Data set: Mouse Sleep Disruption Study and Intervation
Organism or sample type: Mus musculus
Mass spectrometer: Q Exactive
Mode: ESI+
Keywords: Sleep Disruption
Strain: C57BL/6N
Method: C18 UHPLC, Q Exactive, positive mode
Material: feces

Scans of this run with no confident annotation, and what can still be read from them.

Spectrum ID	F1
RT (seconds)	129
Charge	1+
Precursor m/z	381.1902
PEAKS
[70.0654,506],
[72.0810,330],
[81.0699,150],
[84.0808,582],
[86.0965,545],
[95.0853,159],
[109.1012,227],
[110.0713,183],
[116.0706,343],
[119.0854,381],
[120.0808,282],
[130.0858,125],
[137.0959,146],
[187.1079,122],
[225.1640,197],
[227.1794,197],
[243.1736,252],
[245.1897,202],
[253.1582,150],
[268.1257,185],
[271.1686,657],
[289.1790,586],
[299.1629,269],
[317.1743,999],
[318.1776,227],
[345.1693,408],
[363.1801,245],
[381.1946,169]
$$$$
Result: Ranked ion formulas (unconfirmed): C21H25N4O3+ 0.08. Losses from the precursor: H2O to 363.1801, 2 H2O to 345.1693, CH2O2 + H2O to 317.1743. Low-mass fragments fit 120.0808 C8H10N+, 119.0854 C9H11+, 116.0706 C5H10NO2+, 109.1012 C8H13+, 95.0853 C7H11+, 86.0965 C5H12N+, 84.0808 C5H10N+, 81.0699 C6H9+, 72.0810 C4H10N+, 70.0654 C4H8N+.

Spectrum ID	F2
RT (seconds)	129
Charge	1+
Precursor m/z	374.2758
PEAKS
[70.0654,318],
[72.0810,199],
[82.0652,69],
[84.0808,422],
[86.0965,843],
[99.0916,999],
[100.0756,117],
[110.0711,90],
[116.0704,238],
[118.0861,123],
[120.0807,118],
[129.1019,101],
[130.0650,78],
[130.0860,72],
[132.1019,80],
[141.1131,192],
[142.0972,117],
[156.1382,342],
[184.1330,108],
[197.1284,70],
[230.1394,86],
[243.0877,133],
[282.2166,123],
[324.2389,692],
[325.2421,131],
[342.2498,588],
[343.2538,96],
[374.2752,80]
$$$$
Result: Ranked ion formulas (unconfirmed): C17H36N5O4+ 0.17. Losses from the precursor: CH4O to 342.2498. Low-mass fragments fit 142.0972 C6H12N3O+, 141.1131 C6H13N4+, 130.0650 C9H8N+, 120.0807 C8H10N+, 118.0861 C5H12NO2+, 116.0704 C5H10NO2+, 99.0916 C5H11N2+, 86.0965 C5H12N+, 84.0808 C5H10N+, 82.0652 C5H8N+, 72.0810 C4H10N+, 70.0654 C4H8N+.

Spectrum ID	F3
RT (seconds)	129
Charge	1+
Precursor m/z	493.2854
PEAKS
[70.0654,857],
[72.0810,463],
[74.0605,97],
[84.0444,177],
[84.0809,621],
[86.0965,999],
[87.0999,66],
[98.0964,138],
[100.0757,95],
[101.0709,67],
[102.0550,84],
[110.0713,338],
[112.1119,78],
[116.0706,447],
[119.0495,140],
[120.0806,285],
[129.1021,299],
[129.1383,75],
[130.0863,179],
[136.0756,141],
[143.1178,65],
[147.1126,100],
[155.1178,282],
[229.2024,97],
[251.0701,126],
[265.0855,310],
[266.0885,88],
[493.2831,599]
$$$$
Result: Low-mass fragments fit 147.1126 C6H15N2O2+, 129.1383 C7H17N2+, 120.0806 C8H10N+, 116.0706 C5H10NO2+, 112.1119 C7H14N+, 102.0550 C4H8NO2+, 101.0709 C4H9N2O+, 98.0964 C6H12N+, 86.0965 C5H12N+, 84.0809 C5H10N+, 84.0444 C4H6NO+, 74.0605 C3H8NO+, 72.0810 C4H10N+, 70.0654 C4H8N+.

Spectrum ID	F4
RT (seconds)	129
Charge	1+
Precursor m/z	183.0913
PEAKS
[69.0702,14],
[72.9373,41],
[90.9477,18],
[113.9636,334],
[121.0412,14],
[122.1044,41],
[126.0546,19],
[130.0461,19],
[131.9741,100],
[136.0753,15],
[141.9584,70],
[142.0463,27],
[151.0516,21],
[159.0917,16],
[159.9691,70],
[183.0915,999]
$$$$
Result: Tentative composition C12H11N2+. The call may need more than this one scan.

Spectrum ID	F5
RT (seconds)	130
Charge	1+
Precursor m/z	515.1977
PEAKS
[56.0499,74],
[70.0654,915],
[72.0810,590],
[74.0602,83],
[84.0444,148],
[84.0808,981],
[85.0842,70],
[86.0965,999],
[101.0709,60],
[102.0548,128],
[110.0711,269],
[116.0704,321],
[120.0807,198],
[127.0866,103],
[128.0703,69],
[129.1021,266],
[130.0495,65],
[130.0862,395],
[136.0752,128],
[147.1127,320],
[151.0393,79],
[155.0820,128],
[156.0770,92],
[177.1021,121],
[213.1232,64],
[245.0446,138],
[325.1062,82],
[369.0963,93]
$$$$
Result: Low-mass fragments fit 147.1127 C6H15N2O2+, 130.0495 C5H8NO3+, 120.0807 C8H10N+, 116.0704 C5H10NO2+, 102.0548 C4H8NO2+, 101.0709 C4H9N2O+, 86.0965 C5H12N+, 84.0808 C5H10N+, 84.0444 C4H6NO+, 74.0602 C3H8NO+, 72.0810 C4H10N+, 70.0654 C4H8N+, 56.0499 C3H6N+.

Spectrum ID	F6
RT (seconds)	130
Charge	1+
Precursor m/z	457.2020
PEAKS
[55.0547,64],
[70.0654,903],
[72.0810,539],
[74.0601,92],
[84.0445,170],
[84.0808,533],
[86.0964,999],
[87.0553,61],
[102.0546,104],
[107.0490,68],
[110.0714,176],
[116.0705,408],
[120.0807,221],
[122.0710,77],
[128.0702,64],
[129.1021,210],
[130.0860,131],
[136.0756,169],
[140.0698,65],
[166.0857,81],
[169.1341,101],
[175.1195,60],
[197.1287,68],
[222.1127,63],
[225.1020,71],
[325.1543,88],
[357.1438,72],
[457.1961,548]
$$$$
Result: Low-mass fragments fit 169.1341 C9H17N2O+, 120.0807 C8H10N+, 116.0705 C5H10NO2+, 102.0546 C4H8NO2+, 87.0553 C3H7N2O+, 86.0964 C5H12N+, 84.0808 C5H10N+, 84.0445 C4H6NO+, 74.0601 C3H8NO+, 72.0810 C4H10N+, 70.0654 C4H8N+, 55.0547 C4H7+.

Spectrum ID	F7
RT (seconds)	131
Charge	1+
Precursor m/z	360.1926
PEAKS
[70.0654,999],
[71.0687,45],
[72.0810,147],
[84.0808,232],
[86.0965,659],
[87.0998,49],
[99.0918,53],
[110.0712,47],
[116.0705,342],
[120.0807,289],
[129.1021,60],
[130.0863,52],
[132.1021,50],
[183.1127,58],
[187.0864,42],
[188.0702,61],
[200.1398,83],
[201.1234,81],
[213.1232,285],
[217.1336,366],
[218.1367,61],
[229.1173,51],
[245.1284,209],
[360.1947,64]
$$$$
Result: Tentatively Phe-Pro-Pro, NC(Cc1ccccc1)C(=O)N1CCCC1C(=O)N1CCCC1C(=O)O or a related isomer (C19H25N3O4, [M+H]+). Class: Polypeptides. Confidence 0.69.
Structure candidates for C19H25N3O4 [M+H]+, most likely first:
  Phe-Pro-Pro, NC(Cc1ccccc1)C(=O)N1CCCC1C(=O)N1CCCC1C(=O)O: 0.69
  none of these: 0.31
Peak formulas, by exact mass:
  m/z 70.0654 C4H8N+
  m/z 72.0810 C4H10N+
  m/z 84.0808 C5H10N+
  m/z 86.0965 C5H12N+
  m/z 99.0918 C5H11N2+
  m/z 110.0712 C5H8N3+
  m/z 116.0705 C5H10NO2+
  m/z 120.0807 C8H10N+
  m/z 129.1021 C6H13N2O+
  m/z 132.1021 C6H14NO2+
  m/z 183.1127 C9H15N2O2+
  m/z 187.0864 C11H11N2O+
  m/z 188.0702 C11H10NO2+
  m/z 200.1398 C9H18N3O2+
  m/z 201.1234 C9H17N2O3+
  m/z 213.1232 C10H17N2O3+
  m/z 217.1336 C13H17N2O+
  m/z 229.1173 C10H17N2O4+
  m/z 245.1284 C14H17N2O2+
  m/z 360.1947 precursor

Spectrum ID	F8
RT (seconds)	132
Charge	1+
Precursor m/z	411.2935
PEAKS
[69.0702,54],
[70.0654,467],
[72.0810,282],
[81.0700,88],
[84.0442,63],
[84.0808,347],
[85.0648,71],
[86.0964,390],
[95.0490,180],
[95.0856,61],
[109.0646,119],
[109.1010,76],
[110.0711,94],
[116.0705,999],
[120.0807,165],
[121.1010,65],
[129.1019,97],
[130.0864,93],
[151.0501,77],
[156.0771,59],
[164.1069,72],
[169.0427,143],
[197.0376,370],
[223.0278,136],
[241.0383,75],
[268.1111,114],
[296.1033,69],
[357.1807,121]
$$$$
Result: Low-mass fragments fit 121.1010 C9H13+, 120.0807 C8H10N+, 116.0705 C5H10NO2+, 109.1010 C8H13+, 95.0856 C7H11+, 86.0964 C5H12N+, 84.0808 C5H10N+, 84.0442 C4H6NO+, 81.0700 C6H9+, 72.0810 C4H10N+, 70.0654 C4H8N+, 69.0702 C5H9+.

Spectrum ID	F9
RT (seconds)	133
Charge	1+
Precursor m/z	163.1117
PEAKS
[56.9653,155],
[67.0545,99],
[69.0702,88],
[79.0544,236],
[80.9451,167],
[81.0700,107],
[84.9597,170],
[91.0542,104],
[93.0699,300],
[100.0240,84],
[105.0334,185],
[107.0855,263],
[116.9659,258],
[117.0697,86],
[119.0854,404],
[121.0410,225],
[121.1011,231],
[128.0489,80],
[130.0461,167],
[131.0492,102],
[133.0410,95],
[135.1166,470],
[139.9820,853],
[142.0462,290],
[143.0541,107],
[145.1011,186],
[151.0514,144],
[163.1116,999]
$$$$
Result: The ion is C11H15O+. Confidence 1.00.
Peak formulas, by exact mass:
  m/z 67.0545 C5H7+ (loss of C6H8O)
  m/z 69.0702 C5H9+ (loss of C6H6O)
  m/z 79.0544 C6H7+ (loss of C5H8O)
  m/z 81.0700 C6H9+ (loss of C5H6O)
  m/z 91.0542 C7H7+ (loss of C4H8O)
  m/z 93.0699 C7H9+ (loss of C4H6O)
  m/z 105.0334 C7H5O+ (loss of C4H10)
  m/z 107.0855 C8H11+ (loss of C3H4O)
  m/z 117.0697 C9H9+ (loss of C2H6O)
  m/z 119.0854 C9H11+ (loss of C2H4O)
  m/z 121.1011 C9H13+ (loss of C2H2O)
  m/z 135.1166 C10H15+ (loss of CO)
  m/z 145.1011 C11H13+ (loss of H2O)
  m/z 163.1116 precursor

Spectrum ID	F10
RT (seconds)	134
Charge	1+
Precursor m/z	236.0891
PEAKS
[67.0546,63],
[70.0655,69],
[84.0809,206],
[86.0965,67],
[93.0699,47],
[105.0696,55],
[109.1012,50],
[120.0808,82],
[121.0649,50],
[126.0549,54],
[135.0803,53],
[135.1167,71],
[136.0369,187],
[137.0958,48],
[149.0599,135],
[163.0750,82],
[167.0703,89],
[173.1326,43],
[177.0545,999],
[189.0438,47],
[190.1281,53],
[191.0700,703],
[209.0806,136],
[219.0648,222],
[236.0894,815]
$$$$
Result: Tentative composition C10H15NNaO4+. Confidence 0.70.
Peak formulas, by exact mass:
  m/z 67.0546 C5H7+
  m/z 70.0655 C4H8N+
  m/z 84.0809 C5H10N+
  m/z 86.0965 C5H12N+
  m/z 93.0699 C7H9+
  m/z 105.0696 C8H9+
  m/z 109.1012 C8H13+
  m/z 120.0808 C8H10N+
  m/z 121.0649 C8H9O+
  m/z 126.0549 C6H8NO2+
  m/z 135.0803 C9H11O+
  m/z 136.0369 C5H7NNaO2+
  m/z 137.0958 C9H13O+ (loss of CH2NNaO3)
  m/z 149.0599 C9H9O2+ (loss of CH6NNaO2)
  m/z 163.0750 C10H11O2+ (loss of H4NNaO2)
  m/z 167.0703 C9H11O3+ (loss of CH4NNaO)
  m/z 177.0545 C10H9O3+ (loss of H6NNaO)
  m/z 236.0894 precursor

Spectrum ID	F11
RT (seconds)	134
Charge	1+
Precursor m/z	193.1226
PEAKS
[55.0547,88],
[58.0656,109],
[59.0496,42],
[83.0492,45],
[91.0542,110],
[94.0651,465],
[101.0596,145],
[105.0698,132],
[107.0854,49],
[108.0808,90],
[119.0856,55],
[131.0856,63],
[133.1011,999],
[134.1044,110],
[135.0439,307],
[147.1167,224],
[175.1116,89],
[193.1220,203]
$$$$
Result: Ion C12H17O2+, likely [M+H]+ of C12H16O2; structure open. Confidence 0.85.
Peak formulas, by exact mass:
  m/z 55.0547 C4H7+
  m/z 59.0496 C3H7O+
  m/z 83.0492 C5H7O+
  m/z 91.0542 C7H7+
  m/z 101.0596 C5H9O2+ (loss of C7H8)
  m/z 105.0698 C8H9+ (loss of C4H8O2)
  m/z 107.0854 C8H11+ (loss of C4H6O2)
  m/z 119.0856 C9H11+ (loss of C3H6O2)
  m/z 131.0856 C10H11+ (loss of C2H6O2)
  m/z 133.1011 C10H13+ (loss of C2H4O2)
  m/z 135.0439 C8H7O2+ (loss of C4H10)
  m/z 147.1167 C11H15+ (loss of CH2O2)
  m/z 175.1116 C12H15O+ (loss of H2O)
  m/z 193.1220 precursor

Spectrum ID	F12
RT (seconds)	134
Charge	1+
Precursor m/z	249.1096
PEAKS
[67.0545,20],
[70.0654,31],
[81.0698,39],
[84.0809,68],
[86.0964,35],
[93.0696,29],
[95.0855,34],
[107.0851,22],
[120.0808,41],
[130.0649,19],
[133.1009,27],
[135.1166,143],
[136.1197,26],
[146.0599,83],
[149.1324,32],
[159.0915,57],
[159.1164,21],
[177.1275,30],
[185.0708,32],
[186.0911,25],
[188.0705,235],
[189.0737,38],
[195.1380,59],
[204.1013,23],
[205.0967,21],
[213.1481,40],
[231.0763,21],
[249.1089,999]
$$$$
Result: Low-mass fragments fit 159.0915 C10H11N2+, 149.1324 C11H17+, 135.1166 C10H15+, 133.1009 C10H13+, 130.0649 C9H8N+, 120.0808 C8H10N+, 107.0851 C8H11+, 95.0855 C7H11+, 93.0696 C7H9+, 86.0964 C5H12N+, 84.0809 C5H10N+, 81.0698 C6H9+, 70.0654 C4H8N+, 67.0545 C5H7+.

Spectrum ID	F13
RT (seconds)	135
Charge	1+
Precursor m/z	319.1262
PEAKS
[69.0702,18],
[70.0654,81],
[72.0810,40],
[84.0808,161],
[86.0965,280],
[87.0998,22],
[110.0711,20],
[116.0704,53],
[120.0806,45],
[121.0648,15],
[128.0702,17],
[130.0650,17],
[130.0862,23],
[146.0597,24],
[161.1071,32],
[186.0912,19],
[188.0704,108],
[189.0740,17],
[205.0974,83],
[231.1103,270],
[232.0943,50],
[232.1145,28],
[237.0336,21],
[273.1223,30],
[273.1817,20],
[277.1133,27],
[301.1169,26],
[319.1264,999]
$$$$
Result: Tentative composition C14H20N2NaO5+. Confidence 0.59.
Peak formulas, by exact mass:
  m/z 69.0702 C5H9+
  m/z 70.0654 C4H8N+
  m/z 72.0810 C4H10N+
  m/z 84.0808 C5H10N+
  m/z 86.0965 C5H12N+
  m/z 116.0704 C5H10NO2+
  m/z 120.0806 C8H10N+
  m/z 121.0648 C8H9O+
  m/z 128.0702 C6H10NO2+
  m/z 130.0650 C9H8N+
  m/z 146.0597 C9H8NO+
  m/z 161.1071 C10H13N2+
  m/z 186.0912 C12H12NO+
  m/z 188.0704 C11H10NO2+
  m/z 205.0974 C11H13N2O2+
  m/z 231.1103 C11H16N2NaO2+ (loss of C3H4O3)
  m/z 232.0943 C11H15NNaO3+ (loss of C3H5NO2)
  m/z 273.1223 C13H18N2NaO3+ (loss of CH2O2)
  m/z 301.1169 C14H18N2NaO4+ (loss of H2O)
  m/z 319.1264 precursor

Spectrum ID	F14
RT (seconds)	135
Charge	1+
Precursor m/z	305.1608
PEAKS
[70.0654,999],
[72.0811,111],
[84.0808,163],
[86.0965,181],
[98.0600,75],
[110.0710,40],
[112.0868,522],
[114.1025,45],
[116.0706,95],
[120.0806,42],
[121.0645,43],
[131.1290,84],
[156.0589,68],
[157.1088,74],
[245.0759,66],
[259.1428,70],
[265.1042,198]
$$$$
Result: Ranked ion formulas (unconfirmed): C15H21N4O3+ 0.33. Low-mass fragments fit 131.1290 C5H15N4+, 116.0706 C5H10NO2+, 86.0965 C5H12N+, 84.0808 C5H10N+, 72.0811 C4H10N+, 70.0654 C4H8N+.

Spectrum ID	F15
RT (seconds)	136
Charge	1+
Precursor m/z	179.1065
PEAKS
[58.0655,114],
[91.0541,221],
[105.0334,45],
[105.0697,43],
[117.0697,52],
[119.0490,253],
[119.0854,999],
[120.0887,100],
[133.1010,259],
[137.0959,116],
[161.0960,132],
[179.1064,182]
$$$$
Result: Ion C11H15O2+, likely [M+H]+ of C11H14O2; structure open. Confidence 0.77.
Peak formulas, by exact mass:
  m/z 91.0541 C7H7+ (loss of C4H8O2)
  m/z 105.0334 C7H5O+ (loss of C4H10O)
  m/z 105.0697 C8H9+ (loss of C3H6O2)
  m/z 117.0697 C9H9+ (loss of C2H6O2)
  m/z 119.0490 C8H7O+ (loss of C3H8O)
  m/z 119.0854 C9H11+ (loss of C2H4O2)
  m/z 133.1010 C10H13+ (loss of CH2O2)
  m/z 137.0959 C9H13O+ (loss of C2H2O)
  m/z 161.0960 C11H13O+ (loss of H2O)
  m/z 179.1064 precursor

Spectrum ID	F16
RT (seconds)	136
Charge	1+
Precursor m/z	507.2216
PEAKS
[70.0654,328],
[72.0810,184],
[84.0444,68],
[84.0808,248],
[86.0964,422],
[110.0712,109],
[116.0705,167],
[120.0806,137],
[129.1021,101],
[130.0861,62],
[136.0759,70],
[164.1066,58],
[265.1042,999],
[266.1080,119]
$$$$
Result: Low-mass fragments fit 136.0759 C8H10NO+, 120.0806 C8H10N+, 116.0705 C5H10NO2+, 86.0964 C5H12N+, 84.0808 C5H10N+, 84.0444 C4H6NO+, 72.0810 C4H10N+, 70.0654 C4H8N+.

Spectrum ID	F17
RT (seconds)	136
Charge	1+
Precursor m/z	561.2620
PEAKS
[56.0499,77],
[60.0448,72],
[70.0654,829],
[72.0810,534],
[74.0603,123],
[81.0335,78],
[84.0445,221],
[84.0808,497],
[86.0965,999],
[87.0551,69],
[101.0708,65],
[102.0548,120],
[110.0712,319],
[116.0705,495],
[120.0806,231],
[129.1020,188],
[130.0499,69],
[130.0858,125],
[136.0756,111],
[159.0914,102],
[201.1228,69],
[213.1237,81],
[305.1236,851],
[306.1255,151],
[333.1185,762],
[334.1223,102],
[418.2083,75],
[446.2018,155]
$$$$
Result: Tentative composition C24H38N6NaO8+. This ion alone may not settle the call. Confidence 0.63.
Peak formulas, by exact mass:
  m/z 56.0499 C3H6N+
  m/z 60.0448 C2H6NO+
  m/z 70.0654 C4H8N+
  m/z 72.0810 C4H10N+
  m/z 74.0603 C3H8NO+
  m/z 81.0335 C5H5O+
  m/z 84.0445 C4H6NO+
  m/z 84.0808 C5H10N+
  m/z 86.0965 C5H12N+
  m/z 87.0551 C3H7N2O+
  m/z 101.0708 C4H9N2O+
  m/z 102.0548 C4H8NO2+
  m/z 110.0712 C5H8N3+
  m/z 116.0705 C5H10NO2+
  m/z 120.0806 C8H10N+
  m/z 129.1020 C6H13N2O+
  m/z 130.0499 C5H8NO3+
  m/z 136.0756 C8H10NO+
  m/z 159.0914 C10H11N2+
  m/z 201.1228 C9H17N2O3+

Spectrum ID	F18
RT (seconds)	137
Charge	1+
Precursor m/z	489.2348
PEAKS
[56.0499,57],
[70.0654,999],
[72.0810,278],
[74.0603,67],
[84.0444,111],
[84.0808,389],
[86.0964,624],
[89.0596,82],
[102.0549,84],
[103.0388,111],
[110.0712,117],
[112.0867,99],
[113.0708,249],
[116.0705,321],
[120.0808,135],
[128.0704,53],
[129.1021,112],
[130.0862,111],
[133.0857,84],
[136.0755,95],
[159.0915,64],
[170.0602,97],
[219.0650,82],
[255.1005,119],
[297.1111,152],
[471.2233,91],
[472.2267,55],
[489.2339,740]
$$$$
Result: Ranked ion formulas (unconfirmed): C24H33N4O7+ 0.11. Low-mass fragments fit 159.0915 C10H11N2+, 120.0808 C8H10N+, 116.0705 C5H10NO2+, 113.0708 C5H9N2O+, 103.0388 C4H7O3+, 102.0549 C4H8NO2+, 89.0596 C4H9O2+, 86.0964 C5H12N+, 84.0808 C5H10N+, 84.0444 C4H6NO+, 74.0603 C3H8NO+, 72.0810 C4H10N+, 70.0654 C4H8N+, 56.0499 C3H6N+.

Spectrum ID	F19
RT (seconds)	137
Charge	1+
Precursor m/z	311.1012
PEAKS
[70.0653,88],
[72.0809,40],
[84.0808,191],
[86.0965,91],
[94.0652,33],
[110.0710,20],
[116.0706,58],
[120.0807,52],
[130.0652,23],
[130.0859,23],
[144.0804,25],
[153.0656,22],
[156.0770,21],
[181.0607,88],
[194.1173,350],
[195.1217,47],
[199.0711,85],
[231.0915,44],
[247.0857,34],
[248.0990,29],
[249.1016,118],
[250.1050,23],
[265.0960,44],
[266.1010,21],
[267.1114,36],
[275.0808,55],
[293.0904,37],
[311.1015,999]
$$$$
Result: Losses from the precursor: H2O to 293.0904, 2 H2O to 275.0808, CO2 to 267.1114, CH2O2 to 265.0960. Low-mass fragments fit 144.0804 C10H10N+, 130.0652 C9H8N+, 120.0807 C8H10N+, 116.0706 C5H10NO2+, 110.0710 C5H8N3+, 94.0652 C6H8N+, 86.0965 C5H12N+, 84.0808 C5H10N+, 72.0809 C4H10N+, 70.0653 C4H8N+.
